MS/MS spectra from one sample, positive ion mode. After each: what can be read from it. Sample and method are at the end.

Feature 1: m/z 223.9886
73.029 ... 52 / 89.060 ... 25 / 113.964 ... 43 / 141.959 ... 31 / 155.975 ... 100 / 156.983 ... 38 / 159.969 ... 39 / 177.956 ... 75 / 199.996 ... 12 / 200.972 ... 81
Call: Reads as inorganic or metal-containing ion. Retention time: 1.1 min.

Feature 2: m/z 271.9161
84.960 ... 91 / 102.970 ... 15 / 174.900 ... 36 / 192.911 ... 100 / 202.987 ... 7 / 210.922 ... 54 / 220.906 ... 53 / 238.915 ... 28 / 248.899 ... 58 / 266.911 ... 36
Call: Reads as inorganic or metal-containing ion. Retention time: 1.2 min.

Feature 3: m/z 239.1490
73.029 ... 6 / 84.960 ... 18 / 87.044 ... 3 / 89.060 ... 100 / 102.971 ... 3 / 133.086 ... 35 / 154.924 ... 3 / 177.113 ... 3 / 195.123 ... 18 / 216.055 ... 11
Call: [M+H]+ of C10H22O6; probably pentaethylene glycol, OCCOCCOCCOCCOCCO or a near isomer. Retention time: 1.1 min.
Fragment ions: 195.123 = C8H19O5+ loss of C2H4O; 133.086 = C6H13O3+; 89.060 = C4H9O2+; 73.029 = C3H5O2+
Candidates for C10H22O6 [M+H]+, with the chance of each: pentaethylene glycol, OCCOCCOCCOCCOCCO (44%); other (56%)

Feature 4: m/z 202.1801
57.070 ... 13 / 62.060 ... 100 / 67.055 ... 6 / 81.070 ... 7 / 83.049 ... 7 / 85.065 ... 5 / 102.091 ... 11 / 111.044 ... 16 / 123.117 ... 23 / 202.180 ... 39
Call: [M+H]+ of C11H23NO2, probably 4-Hydroxy-1-(2-hydroxyethyl)-2,2,6,6-tetramethylpiperidine, CC1(C)CC(O)CC(C)(C)N1CCO. Retention time: 1.5 min.
Fragment ions: 202.180 = precursor; 123.117 = C9H15+ loss of C2H9NO2; 102.091 = C5H12NO+; 85.065 = C5H9O+; 83.049 = C5H7O+; 81.070 = C6H9+; 67.055 = C5H7+; 62.060 = C2H8NO+; 57.070 = C4H9+
Candidates for C11H23NO2 [M+H]+, with the chance of each: 4-Hydroxy-1-(2-hydroxyethyl)-2,2,6,6-tetramethylpiperidine, CC1(C)CC(O)CC(C)(C)N1CCO (84%); other (16%)

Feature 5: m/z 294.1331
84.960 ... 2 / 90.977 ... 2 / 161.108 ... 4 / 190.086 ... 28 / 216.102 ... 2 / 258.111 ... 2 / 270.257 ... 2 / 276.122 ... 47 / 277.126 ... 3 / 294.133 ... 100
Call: C15H20NO5+; most likely C15H19NO5 as [M+H]+. No structure assigned. Retention time: 1.5 min.
Fragment ions: 294.133 = precursor; 276.122 = C15H18NO4+ loss of H2O; 258.111 = C15H16NO3+ loss of 2 H2O; 216.102 = C13H14NO2+ loss of C2H6O3; 190.086 = C11H12NO2+
Candidates for C15H19NO5 [M+H]+, with the chance of each: CCC1Oc2c(OC)cc(CO)cc2N(CC(C)=O)C1=O (12%); COc1cc(CO)cc2c1OC(C)(C)C(=O)N2CC(C)=O (4%); other (84%)

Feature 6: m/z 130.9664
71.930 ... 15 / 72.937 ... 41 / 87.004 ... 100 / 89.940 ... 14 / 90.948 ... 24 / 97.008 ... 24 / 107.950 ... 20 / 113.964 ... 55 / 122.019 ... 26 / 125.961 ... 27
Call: Likely iron adduct ion: FeC2H5NO2+. Retention time: 1.2 min.

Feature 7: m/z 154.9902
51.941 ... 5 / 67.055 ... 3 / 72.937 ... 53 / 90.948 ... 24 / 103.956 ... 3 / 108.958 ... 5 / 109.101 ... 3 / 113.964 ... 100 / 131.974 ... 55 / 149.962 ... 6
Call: Reads as inorganic or metal-containing ion. Retention time: 1.2 min.

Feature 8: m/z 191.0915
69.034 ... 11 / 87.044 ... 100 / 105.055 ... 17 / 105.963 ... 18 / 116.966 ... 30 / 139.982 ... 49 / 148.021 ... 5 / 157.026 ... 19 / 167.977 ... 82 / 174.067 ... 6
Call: C8H15O5+; most likely C8H14O5 as [M+H]+. No structure assigned. Much of the strong signal is not assigned to this ion. Retention time: 1.6 min.

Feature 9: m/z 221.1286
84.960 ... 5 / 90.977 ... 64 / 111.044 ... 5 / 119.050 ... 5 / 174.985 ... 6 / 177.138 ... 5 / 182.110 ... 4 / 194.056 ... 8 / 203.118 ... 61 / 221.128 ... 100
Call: Ion formula probably C12H17N2O2+. Retention time: 1.4 min.

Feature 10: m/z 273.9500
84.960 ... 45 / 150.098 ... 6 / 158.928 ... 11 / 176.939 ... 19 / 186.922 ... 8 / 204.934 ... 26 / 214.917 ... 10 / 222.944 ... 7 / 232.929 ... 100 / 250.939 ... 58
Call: Reads as inorganic or metal-containing ion. Retention time: 1.1 min.

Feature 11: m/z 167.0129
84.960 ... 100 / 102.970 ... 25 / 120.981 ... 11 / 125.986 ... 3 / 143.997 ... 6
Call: Reads as inorganic or metal-containing ion. Retention time: 1.3 min.

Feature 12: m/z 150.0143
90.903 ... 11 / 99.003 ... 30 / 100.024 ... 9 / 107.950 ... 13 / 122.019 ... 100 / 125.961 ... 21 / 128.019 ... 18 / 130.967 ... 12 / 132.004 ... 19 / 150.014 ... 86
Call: Precursor loses H2O to 132.004, CO to 122.019. Formula: undetermined. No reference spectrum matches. Retention time: 1.3 min.

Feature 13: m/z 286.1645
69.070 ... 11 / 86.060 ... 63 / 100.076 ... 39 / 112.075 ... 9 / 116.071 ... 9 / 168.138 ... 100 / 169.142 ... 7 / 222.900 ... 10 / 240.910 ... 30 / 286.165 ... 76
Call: Ion formula probably C14H24NO5+. This scan alone may not settle the call. Retention time: 1.5 min.
Fragment ions: 286.165 = precursor; 168.138 = C10H18NO+; 116.071 = C5H10NO2+; 112.075 = C6H10NO+; 100.076 = C5H10NO+; 86.060 = C4H8NO+; 69.070 = C5H9+

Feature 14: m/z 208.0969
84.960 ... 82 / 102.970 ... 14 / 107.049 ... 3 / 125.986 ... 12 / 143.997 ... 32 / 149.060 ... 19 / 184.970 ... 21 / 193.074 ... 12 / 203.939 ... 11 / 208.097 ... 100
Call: The ion is C11H14NO3+. This ion alone may not settle the call. Much of the strong signal is not assigned to this ion. Retention time: 1.1 min.

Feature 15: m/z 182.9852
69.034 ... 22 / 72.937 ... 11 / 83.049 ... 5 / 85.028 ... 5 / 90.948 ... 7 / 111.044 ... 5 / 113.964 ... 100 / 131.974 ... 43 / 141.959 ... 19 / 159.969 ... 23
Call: Reads as inorganic or metal-containing ion. Retention time: 1.4 min.

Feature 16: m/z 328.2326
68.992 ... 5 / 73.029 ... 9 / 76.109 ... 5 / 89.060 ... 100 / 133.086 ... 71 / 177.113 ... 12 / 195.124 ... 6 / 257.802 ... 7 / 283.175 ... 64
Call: Tentatively CCOCCOCCOCCOCCOCCOCCO (C14H30O7, [M+NH4]+). Likely class: Organooxygen compounds. Retention time: 1.4 min.
Fragment ions: 283.175 = C12H27O7+ loss of C2H7N; 195.124 = C8H19O5+; 177.113 = C8H17O4+; 133.086 = C6H13O3+; 89.060 = C4H9O2+; 73.029 = C3H5O2+
Candidates for C14H30O7 [M+NH4]+, with the chance of each: CCOCCOCCOCCOCCOCCOCCO (62%); other (38%)

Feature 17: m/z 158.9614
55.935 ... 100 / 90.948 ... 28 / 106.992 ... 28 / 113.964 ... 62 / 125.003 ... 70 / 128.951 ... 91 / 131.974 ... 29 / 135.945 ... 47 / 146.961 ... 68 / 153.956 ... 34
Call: Reads as inorganic or metal-containing ion. Retention time: 1.3 min.

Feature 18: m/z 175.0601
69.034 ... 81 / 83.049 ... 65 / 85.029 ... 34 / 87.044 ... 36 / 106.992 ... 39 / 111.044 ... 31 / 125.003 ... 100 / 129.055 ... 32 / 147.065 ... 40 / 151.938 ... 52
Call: The ion is C7H11O5+. Retention time: 1.3 min.
Fragment ions: 147.065 = C6H11O4+ loss of CO; 129.055 = C6H9O3+ loss of CH2O2; 111.044 = C6H7O2+ loss of CH2O2 + H2O; 87.044 = C4H7O2+ loss of C3H4O3; 85.029 = C4H5O2+ loss of C3H6O3; 83.049 = C5H7O+ loss of C2H4O4; 69.034 = C4H5O+
Candidates, with the chance of each: O=COC1COC2C(O)COC12 as [M+H]+ (29%); O=COC(CO)C1OCC(O)C1O as [M+H-H2O]+ (6%); [2-(3,4-dihydroxyoxolan-2-yl)-2-hydroxyethyl] formate, O=COCC(O)C1OCC(O)C1O as [M+H-H2O]+ (3%); other (62%)

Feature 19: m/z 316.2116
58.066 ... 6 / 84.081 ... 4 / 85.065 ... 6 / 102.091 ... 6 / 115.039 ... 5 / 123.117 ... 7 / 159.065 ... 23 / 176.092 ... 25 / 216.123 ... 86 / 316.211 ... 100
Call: Tentatively COC(=O)CCC(=O)OCCN1C(C)(C)CC(O)CC1(C)C (C16H29NO5, [M+H]+). Retention time: 1.4 min.
Fragment ions: 316.211 = precursor; 216.123 = C10H18NO4+; 176.092 = C7H14NO4+; 159.065 = C7H11O4+; 123.117 = C9H15+; 115.039 = C5H7O3+; 102.091 = C5H12NO+; 85.065 = C5H9O+; 84.081 = C5H10N+; 58.066 = C3H8N+
Candidates for C16H29NO5 [M+H]+, with the chance of each: COC(=O)CCC(=O)OCCN1C(C)(C)CC(O)CC1(C)C (65%); C=C(CC(=O)OC)OOCCN1C(C)(C)CC(O)CC1(C)C (6%); COC(=O)CCC(=O)OCCN1C(C)(C)CCC(O)C1(C)C (3%); other (26%)

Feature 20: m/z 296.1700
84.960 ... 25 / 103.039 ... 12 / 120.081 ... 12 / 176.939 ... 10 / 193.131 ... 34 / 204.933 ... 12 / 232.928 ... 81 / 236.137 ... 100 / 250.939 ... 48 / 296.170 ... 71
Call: Small ions: 120.081 C8H10N+, 103.039 C4H7O3+. Formula: undetermined. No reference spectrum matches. Retention time: 1.5 min.

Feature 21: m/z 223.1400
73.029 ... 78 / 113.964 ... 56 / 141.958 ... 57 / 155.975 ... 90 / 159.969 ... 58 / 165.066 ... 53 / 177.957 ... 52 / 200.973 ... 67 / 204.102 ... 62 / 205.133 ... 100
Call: Formula: undetermined. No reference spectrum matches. Retention time: 1.5 min.

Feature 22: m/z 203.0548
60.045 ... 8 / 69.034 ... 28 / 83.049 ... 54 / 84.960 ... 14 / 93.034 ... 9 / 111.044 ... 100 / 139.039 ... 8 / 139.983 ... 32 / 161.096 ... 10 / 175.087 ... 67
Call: C8H11O6+; most likely C8H10O6 as [M+H]+. No structure assigned. Retention time: 1.2 min.
Fragment ions: 139.039 = C7H7O3+ loss of CH2O2 + H2O; 111.044 = C6H7O2+ loss of C2H4O4; 93.034 = C6H5O+; 83.049 = C5H7O+; 69.034 = C4H5O+

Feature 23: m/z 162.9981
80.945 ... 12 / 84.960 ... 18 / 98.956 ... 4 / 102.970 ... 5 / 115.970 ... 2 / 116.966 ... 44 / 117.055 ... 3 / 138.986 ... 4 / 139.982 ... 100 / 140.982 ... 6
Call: Reads as inorganic or metal-containing ion. Retention time: 1.3 min.

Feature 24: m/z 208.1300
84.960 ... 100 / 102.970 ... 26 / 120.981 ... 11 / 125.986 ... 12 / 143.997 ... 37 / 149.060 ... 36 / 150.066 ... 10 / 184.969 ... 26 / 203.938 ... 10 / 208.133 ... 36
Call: Ion formula probably C10H19NNaO2+. This ion alone may not settle the call. Much of the strong signal is not assigned to this ion. Retention time: 1.4 min.

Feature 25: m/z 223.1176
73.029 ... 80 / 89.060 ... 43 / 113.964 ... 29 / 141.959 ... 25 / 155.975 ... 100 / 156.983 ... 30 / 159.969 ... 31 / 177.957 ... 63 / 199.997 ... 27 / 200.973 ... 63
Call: C9H19O6+; most likely C9H18O6 as [M+H]+. No structure assigned. Much of the strong signal is not assigned to this ion. Retention time: 1.3 min.

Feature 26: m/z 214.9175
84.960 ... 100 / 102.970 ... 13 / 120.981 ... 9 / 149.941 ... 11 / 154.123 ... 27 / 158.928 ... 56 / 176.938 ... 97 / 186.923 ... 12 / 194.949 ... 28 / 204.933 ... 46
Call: Reads as inorganic or metal-containing ion. Retention time: 1.3 min.

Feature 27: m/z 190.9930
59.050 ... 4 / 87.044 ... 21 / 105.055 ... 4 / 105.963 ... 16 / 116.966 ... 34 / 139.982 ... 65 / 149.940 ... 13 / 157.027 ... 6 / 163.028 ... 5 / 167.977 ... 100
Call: Reads as inorganic or metal-containing ion. Retention time: 1.5 min.

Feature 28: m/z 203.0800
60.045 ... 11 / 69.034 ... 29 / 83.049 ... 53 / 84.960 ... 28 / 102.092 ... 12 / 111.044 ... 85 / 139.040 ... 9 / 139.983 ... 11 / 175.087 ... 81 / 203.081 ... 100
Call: Ion formula probably C11H11N2O2+. Retention time: 1.3 min.
Fragment ions: 203.081 = precursor; 175.087 = C10H11N2O+ loss of CO; 111.044 = C6H7O2+ loss of C5H4N2; 83.049 = C5H7O+; 69.034 = C4H5O+; 60.045 = C2H6NO+

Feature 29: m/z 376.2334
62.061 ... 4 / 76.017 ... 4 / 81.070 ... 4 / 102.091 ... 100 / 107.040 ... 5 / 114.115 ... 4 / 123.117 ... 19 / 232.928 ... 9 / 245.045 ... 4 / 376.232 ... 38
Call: Ion formula probably C18H34NO7+. Retention time: 1.4 min.
Fragment ions: 376.232 = precursor; 123.117 = C9H15+; 102.091 = C5H12NO+; 62.061 = C2H8NO+

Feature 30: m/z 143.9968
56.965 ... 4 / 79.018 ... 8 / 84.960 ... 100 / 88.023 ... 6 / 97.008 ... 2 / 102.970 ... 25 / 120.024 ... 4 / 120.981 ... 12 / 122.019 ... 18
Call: Reads as inorganic or metal-containing ion. Retention time: 1.1 min.

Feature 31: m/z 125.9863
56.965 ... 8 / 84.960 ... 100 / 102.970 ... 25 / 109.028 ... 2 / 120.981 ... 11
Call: Likely calcium adduct ion: CaC3H4NO2+. Retention time: 1.4 min.

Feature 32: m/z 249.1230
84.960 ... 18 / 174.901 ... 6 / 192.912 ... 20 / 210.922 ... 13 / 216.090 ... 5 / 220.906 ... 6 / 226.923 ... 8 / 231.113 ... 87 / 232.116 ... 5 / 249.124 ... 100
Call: C13H17N2O3+; most likely C13H16N2O3 as [M+H]+. No structure assigned. Retention time: 1.2 min.
Fragment ions: 249.124 = precursor; 231.113 = C13H15N2O2+ loss of H2O

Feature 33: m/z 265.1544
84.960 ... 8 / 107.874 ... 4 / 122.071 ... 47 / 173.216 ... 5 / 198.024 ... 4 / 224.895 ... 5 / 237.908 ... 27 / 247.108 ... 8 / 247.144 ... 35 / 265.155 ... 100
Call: Ion formula probably C14H21N2O3+. Retention time: 1.2 min.

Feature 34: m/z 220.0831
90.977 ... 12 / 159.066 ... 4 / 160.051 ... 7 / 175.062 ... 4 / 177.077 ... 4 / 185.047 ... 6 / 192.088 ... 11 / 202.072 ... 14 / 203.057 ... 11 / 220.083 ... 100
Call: [M+H]+ of C9H9N5O2; a weak lead is 2-amino-6-propanoyl-3H-pteridin-4-one, CCC(=O)c1cnc2nc(N)[nH]c(=O)c2n1 or something close to it. Retention time: 1.5 min.
Fragment ions: 220.083 = precursor; 203.057 = C9H7N4O2+ loss of NH3; 202.072 = C9H8N5O+ loss of H2O; 192.088 = C8H10N5O+ loss of CO; 185.047 = C9H5N4O+ loss of H2O + NH3; 177.077 = C8H9N4O+ loss of HNCO; 175.062 = C8H7N4O+ loss of CH3NO; 160.051 = C8H6N3O+ loss of CH4N2O; 159.066 = C8H7N4+ loss of CH3NO2
Candidates for C9H9N5O2 [M+H]+, with the chance of each: 2-amino-6-propanoyl-3H-pteridin-4-one, CCC(=O)c1cnc2nc(N)[nH]c(=O)c2n1 (11%); other (89%)

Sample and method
Source given for the study: environmental samples
Mass spectrometer: Q Exactive
Preparation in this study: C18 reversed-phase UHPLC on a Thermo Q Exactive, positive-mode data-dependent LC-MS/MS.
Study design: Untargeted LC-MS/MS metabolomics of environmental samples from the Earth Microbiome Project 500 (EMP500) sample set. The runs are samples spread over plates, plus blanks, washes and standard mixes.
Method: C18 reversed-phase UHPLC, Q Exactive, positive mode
Study: EMP 500 Metabolomics
